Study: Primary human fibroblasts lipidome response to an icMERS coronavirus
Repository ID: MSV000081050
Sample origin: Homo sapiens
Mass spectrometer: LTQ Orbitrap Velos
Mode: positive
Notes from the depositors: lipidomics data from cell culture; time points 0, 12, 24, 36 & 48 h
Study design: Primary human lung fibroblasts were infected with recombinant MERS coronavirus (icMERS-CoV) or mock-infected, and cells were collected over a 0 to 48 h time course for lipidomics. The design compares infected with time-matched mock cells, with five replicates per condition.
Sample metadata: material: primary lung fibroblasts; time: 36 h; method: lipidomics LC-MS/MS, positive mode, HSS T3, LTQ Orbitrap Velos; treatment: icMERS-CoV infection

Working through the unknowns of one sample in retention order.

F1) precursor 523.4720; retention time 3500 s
95.0852 100 C7H11+
97.1009 21 C7H13+
109.1010 64 C8H13+
111.1167 11 C8H15+
123.1168 30 C9H15+
137.1325 12 C10H17+
151.1480 4
184.0736 6
193.1951 3
211.2061 10 C14H27O+
239.2371 6 C16H31O+
523.4720 21 C33H63O4+ (precursor)
Annotation: Ion formula probably C33H63O4+.

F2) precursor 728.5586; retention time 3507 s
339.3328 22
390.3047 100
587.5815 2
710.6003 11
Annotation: A weak lead: PE 36:1, C41H80NO8P, [M+H-H2O]+. This scan alone may not settle the call. Confidence 0.67.

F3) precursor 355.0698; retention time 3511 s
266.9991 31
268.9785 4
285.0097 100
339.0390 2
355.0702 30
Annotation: Reads as siloxane background ion. Confidence 0.95.

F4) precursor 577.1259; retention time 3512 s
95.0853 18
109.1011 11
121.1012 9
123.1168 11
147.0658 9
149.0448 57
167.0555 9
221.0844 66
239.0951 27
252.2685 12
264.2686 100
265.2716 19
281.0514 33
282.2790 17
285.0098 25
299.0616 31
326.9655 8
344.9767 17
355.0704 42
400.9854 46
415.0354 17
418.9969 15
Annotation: Fragments with one fitting formula: 123.1168 C9H15+, 121.1012 C9H13+, 109.1011 C8H13+, 95.0853 C7H11+.

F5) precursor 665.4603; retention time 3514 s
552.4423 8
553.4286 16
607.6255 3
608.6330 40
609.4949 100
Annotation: Ion formula probably C42H64O4P+. The selected precursor is its M+2 isotope peak.

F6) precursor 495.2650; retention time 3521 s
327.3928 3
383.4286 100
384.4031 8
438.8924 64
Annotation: Ion formula C30H40O4P+; adduct and structure open. This scan alone may not settle the call. Some main peaks are unassigned, so the spectrum may be mixed.

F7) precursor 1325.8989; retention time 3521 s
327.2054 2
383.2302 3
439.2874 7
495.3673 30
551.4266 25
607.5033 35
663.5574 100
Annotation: Ion formula probably C84H127O8P2+. Another ion of the same compound would help confirm this. Some main peaks are unassigned, so the spectrum may be mixed.

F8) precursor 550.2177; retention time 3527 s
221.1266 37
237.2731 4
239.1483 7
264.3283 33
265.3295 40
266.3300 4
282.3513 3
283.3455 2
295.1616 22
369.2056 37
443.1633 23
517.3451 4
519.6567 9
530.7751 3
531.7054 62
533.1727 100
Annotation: Reads as siloxane background ion. This scan alone may not settle the call. Confidence 0.93.

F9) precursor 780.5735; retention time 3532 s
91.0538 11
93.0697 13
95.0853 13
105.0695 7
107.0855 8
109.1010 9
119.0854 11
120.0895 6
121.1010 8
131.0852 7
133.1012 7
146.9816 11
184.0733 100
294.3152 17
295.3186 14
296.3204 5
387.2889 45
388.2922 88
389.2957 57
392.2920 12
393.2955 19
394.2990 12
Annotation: Fragments with one fitting formula: 133.1012 C10H13+, 131.0852 C10H11+, 121.1010 C9H13+, 119.0854 C9H11+, 109.1010 C8H13+, 107.0855 C8H11+, 105.0695 C8H9+, 95.0853 C7H11+, 93.0697 C7H9+, 91.0538 C7H7+.

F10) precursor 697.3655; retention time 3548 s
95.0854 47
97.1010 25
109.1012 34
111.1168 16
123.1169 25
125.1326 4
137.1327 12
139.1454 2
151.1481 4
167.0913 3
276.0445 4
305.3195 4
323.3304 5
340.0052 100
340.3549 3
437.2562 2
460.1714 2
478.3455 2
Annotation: Fragments with one fitting formula: 137.1327 C10H17+, 123.1169 C9H15+, 111.1168 C8H15+, 109.1012 C8H13+, 97.1010 C7H13+, 95.0854 C7H11+.

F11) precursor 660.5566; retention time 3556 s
95.0853 13 C7H11+
119.0864 14 C9H11+
121.1010 9 C9H13+
132.8460 6
173.1297 6
203.1796 22 C15H23+
255.7923 6
264.2670 12
269.2265 13 C20H29+
287.2360 19 C20H31O+
339.2891 100 C21H39O3+
356.8382 7
361.2721 11 C23H37O3+
370.0619 6
553.4102 7
574.7952 6
604.4503 7
634.8542 7
Annotation: Ion formula probably C41H74NO5+.

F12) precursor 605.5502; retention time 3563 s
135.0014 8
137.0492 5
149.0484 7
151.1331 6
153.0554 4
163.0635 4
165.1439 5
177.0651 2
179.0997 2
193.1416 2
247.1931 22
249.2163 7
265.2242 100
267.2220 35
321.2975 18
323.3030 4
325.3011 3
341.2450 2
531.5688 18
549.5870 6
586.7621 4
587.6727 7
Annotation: Ion formula C39H73O4+; adduct and structure open. This scan alone may not settle the call. Some main peaks are unassigned, so the spectrum may be mixed.

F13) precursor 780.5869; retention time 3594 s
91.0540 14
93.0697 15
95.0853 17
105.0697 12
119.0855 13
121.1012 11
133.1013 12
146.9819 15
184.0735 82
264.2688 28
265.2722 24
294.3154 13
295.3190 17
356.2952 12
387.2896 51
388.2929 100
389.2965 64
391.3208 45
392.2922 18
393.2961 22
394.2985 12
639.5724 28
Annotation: Fragments with one fitting formula: 133.1013 C10H13+, 121.1012 C9H13+, 119.0855 C9H11+, 105.0697 C8H9+, 95.0853 C7H11+, 93.0697 C7H9+, 91.0540 C7H7+.

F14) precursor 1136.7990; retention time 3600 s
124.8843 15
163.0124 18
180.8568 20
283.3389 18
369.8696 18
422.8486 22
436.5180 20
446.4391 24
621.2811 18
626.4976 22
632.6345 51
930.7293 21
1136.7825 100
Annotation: Ion formula probably C60H114NO18+. This scan alone may not settle the call.

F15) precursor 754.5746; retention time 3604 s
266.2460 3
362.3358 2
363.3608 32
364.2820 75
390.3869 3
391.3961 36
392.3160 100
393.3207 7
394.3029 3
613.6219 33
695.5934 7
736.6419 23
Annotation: Ion formula probably C43H81NO7P+.

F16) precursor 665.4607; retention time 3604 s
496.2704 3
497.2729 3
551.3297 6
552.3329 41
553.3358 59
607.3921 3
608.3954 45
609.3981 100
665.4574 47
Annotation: Ion formula probably C42H64O4P+. The selected precursor is its M+2 isotope peak.

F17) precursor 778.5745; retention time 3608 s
294.3604 2
387.3609 32 C27H47O+
392.3874 100 C26H50NO+
420.4241 3
637.6815 4
760.6837 12
Annotation: Ion formula probably C45H81NO7P+.

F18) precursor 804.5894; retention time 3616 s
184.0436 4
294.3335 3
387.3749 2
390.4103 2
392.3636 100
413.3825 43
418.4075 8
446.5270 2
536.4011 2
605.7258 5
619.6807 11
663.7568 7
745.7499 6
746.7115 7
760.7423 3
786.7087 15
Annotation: Ion formula C47H83NO7P+; adduct and structure open. This scan alone may not settle the call. Confidence 0.96.

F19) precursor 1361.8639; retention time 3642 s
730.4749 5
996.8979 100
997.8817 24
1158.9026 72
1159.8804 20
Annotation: Tentatively CCCCCCCCCCCCCC=CC(O)C(COC1OC(CO)C(OC2OC(CO)C(OC3OC(CO)C(O)C(O)C3NC(C)=O)C(OC3OC(CO)C(O)C(O)C3O)C2O)C(O)C1O)NC(=O)CCCCCCCCCCCCCCCCCCCCCCC or a related isomer (C68H126N2O23, [M+Na]+). This scan alone may not settle the call. Confidence 0.51.

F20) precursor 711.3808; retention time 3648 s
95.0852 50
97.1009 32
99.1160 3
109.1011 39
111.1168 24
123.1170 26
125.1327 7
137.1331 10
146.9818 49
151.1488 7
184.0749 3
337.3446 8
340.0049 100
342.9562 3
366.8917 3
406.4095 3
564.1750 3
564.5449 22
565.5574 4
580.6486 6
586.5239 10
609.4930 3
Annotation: Fragments with one fitting formula: 151.1488 C11H19+, 137.1331 C10H17+, 125.1327 C9H17+, 123.1170 C9H15+, 111.1168 C8H15+, 109.1011 C8H13+, 97.1009 C7H13+, 95.0852 C7H11+.

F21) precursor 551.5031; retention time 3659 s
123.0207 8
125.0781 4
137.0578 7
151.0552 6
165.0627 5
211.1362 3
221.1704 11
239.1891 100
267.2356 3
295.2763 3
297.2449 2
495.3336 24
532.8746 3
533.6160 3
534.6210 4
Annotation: Ion formula C35H67O4+; adduct and structure open. This scan alone may not settle the call.

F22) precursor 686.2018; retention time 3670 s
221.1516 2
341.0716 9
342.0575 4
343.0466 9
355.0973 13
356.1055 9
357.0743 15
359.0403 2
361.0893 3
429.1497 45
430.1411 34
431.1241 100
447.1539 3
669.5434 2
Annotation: Reads as siloxane background ion. This scan alone may not settle the call. Confidence 0.93.
